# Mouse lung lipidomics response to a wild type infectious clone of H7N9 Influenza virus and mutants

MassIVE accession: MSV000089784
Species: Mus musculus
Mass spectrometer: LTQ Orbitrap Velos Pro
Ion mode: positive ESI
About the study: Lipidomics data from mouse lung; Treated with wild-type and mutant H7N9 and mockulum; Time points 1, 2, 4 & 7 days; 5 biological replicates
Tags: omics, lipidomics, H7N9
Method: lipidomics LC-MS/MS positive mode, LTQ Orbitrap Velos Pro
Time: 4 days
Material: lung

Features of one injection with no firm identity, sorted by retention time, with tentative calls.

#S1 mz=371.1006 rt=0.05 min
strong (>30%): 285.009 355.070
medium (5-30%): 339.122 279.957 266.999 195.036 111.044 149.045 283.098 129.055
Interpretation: Low-mass fragments fit 129.055 C6H9O3+, 111.044 C6H7O2+.

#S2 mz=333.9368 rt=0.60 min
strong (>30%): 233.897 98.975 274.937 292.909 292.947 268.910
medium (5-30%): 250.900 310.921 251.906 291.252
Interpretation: Likely inorganic or metal-containing ion.

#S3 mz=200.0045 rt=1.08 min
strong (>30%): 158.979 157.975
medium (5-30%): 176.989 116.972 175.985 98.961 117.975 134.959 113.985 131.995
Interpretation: Likely inorganic or metal-containing ion.

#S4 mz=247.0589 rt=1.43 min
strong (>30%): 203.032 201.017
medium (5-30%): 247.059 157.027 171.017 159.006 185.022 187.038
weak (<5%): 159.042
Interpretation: Losses from the precursor: C2H6O to 201.017. Tentative formulas, best first: C7H12N4O4P+ (score 0.19, explains 89%).

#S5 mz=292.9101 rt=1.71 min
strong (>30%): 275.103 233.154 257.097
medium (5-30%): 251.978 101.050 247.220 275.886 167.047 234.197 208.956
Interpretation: Likely inorganic or metal-containing ion. This scan alone may not settle the call.

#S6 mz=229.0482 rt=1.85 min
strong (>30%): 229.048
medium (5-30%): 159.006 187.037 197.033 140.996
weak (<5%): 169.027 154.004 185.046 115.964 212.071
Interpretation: Likely nickel adduct ion: NiC8H15N2O2+.

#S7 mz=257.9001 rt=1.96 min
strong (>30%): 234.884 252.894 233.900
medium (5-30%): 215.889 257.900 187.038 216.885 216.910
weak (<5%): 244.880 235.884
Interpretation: Likely inorganic or metal-containing ion.

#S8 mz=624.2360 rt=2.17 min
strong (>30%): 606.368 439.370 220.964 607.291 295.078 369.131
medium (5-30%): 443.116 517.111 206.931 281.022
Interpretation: Likely siloxane background ion. This scan alone may not settle the call.

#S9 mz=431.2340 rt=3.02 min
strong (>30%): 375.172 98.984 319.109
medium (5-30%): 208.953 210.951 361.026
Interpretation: Losses from the precursor: C4H8 to 375.172. Tentative formulas, best first: C25H36O4P+ (score 0.23, explains 49%).

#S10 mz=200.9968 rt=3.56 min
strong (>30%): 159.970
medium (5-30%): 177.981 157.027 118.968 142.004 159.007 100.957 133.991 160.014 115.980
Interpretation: Tentative formulas, best first: C6H5N2O4S+ (score 0.46, explains 41%).

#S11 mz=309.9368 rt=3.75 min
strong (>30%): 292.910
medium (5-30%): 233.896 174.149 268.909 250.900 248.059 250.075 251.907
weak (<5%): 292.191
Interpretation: Likely inorganic or metal-containing ion.

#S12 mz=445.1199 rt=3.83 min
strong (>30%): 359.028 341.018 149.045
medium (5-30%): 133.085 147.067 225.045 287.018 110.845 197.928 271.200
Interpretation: Likely siloxane background ion.

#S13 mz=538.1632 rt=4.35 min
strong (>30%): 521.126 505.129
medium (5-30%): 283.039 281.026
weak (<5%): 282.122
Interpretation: Tentative formulas, best first: C27H28N3O7S+ (score 0.13, explains 82%).

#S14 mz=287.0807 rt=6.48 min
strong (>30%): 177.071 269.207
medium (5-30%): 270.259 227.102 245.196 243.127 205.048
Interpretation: Best ion formula, uncertain: C9H21O6P2+. Much of the strong signal is not assigned to this ion.

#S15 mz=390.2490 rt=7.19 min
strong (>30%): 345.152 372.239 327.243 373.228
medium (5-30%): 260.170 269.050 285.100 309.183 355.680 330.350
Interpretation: Losses from the precursor: H2O to 372.239.

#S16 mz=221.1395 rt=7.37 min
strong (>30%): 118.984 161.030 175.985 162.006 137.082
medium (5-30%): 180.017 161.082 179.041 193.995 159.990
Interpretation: Low-mass fragments fit 161.082 C8H9N4+, 137.082 C6H9N4+.

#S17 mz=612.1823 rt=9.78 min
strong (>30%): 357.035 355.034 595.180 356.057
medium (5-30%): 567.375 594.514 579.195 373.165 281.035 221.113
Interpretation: Likely siloxane background ion. This scan alone may not settle the call.

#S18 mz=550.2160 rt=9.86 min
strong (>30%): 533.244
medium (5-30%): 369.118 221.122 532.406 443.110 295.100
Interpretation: Likely siloxane background ion. This scan alone may not settle the call.

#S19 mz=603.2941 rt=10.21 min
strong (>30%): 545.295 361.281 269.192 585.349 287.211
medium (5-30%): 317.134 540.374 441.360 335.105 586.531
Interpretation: Tentative formulas, best first: C32H42F3N4O2S+ (score 0.08, explains 66%).

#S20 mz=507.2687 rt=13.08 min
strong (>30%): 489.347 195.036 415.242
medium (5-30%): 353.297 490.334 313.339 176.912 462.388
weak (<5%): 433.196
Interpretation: Ion formula C22H45NaO9P+; adduct and structure open. This scan alone may not settle the call.

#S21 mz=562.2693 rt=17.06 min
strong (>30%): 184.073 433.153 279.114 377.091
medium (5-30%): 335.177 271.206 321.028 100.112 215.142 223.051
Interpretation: Low-mass fragments fit 100.112 C6H14N+.

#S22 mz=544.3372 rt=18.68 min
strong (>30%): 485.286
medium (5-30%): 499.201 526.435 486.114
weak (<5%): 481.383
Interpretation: Ion C26H52NNaO7P+, likely [M+Na]+ of C26H52NO7P; structure open. This scan alone may not settle the call.

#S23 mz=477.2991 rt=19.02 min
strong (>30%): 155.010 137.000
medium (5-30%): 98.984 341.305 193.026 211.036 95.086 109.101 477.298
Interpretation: Low-mass fragments fit 109.101 C8H13+, 95.086 C7H11+.

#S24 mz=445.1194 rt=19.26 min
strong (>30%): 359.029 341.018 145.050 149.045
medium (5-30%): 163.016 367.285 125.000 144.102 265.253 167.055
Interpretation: Likely siloxane background ion.

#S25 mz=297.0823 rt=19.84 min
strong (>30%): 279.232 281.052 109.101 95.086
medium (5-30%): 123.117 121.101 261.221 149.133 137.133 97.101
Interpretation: Low-mass fragments fit 95.086 C7H11+.

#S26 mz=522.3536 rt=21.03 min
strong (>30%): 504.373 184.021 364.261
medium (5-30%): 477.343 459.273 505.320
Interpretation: Ion formula C26H53NO7P+; adduct and structure open. This scan alone may not settle the call. Much of the strong signal is not assigned to this ion.

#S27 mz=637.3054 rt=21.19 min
strong (>30%): 581.242 [C29H43O8P2+ loss of C4H8] 525.180 [C25H35O8P2+ loss of C8H16]
medium (5-30%): 393.087 [C15H23O8P2+] 637.305 [precursor] 337.024 [C11H15O8P2+] 469.118 [C21H27O8P2+ loss of C12H24]
Interpretation: Tentatively CC(C)(C)c1ccc(OP2(=O)OCC3(CO2)COP(=O)(Oc2ccc(C(C)(C)C)cc2C(C)(C)C)OC3)c(C(C)(C)C)c1 (C33H50O8P2, [M+H]+). This scan alone may not settle the call.
Ranked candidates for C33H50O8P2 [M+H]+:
CC(C)(C)c1ccc(OP2(=O)OCC3(CO2)COP(=O)(Oc2ccc(C(C)(C)C)cc2C(C)(C)C)OC3)c(C(C)(C)C)c1 0.56
other 0.44

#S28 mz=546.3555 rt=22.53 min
strong (>30%): 487.279 [C23H45NaO7P+ loss of C3H9N] 104.107 [C5H14NO+]
medium (5-30%): 146.982 [C2H5NaO4P+] 546.352 [precursor] 341.305 [C21H41O3+]
Interpretation: Likely the lipid LPC 18:0 (C26H54NO7P, [M+Na]+).

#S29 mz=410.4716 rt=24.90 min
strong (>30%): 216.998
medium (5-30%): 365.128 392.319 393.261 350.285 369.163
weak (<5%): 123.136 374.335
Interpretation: Best ion formula, uncertain: C28H60N+.

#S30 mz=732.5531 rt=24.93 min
strong (>30%): 184.007
medium (5-30%): 714.594 687.488 715.601 547.535
weak (<5%): 591.572 [C39H75O3+ loss of CH4NO5P] 669.559
Interpretation: Best ion formula, uncertain: C40H79NO8P+.
